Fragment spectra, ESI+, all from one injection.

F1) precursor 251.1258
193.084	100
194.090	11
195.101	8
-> C12H20NaO4+; most likely C12H20O4 as [M+Na]+. No structure assigned. Retention 721 s.

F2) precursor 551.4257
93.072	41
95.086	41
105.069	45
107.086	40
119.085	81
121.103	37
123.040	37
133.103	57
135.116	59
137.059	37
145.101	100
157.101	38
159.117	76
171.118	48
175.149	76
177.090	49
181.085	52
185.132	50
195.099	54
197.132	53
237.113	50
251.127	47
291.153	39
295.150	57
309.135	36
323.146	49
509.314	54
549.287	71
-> Ion formula probably C40H55O+. Retention 558 s.

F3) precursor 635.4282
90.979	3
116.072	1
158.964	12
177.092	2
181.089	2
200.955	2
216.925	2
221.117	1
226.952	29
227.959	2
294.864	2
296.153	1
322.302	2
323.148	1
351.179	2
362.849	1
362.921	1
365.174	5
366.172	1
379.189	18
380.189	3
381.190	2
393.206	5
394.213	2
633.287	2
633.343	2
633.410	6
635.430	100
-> Ion formula probably C38H60NaO6+. Retention 728 s.

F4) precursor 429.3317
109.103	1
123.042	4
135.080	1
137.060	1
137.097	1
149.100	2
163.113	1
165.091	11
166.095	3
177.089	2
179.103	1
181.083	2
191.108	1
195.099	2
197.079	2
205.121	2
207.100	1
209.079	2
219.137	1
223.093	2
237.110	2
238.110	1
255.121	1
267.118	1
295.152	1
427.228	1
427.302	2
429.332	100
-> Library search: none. No confident formula. Fragments with one fitting formula: 163.113 C11H15O+, 137.097 C9H13O+. Retention 590 s.

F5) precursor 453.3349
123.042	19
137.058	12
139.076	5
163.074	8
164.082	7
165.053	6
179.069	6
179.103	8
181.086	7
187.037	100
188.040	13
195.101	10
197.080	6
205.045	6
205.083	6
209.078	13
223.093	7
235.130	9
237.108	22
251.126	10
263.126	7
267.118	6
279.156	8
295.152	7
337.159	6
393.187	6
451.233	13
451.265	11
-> Ion formula probably C28H46NaO3+. Retention 597 s.

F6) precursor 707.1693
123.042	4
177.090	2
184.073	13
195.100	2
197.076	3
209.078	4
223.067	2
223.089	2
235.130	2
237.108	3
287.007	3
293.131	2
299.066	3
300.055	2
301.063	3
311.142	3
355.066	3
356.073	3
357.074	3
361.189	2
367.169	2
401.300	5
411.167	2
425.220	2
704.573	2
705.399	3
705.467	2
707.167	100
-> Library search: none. No confident formula. Retention 562 s.

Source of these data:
Source: Ceratotherium simum simum
Instrument: maXis
Preparation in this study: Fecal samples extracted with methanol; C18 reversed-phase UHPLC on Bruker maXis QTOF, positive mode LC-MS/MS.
Extract: methanol
Method: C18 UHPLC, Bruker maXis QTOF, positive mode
Material: feces
Project: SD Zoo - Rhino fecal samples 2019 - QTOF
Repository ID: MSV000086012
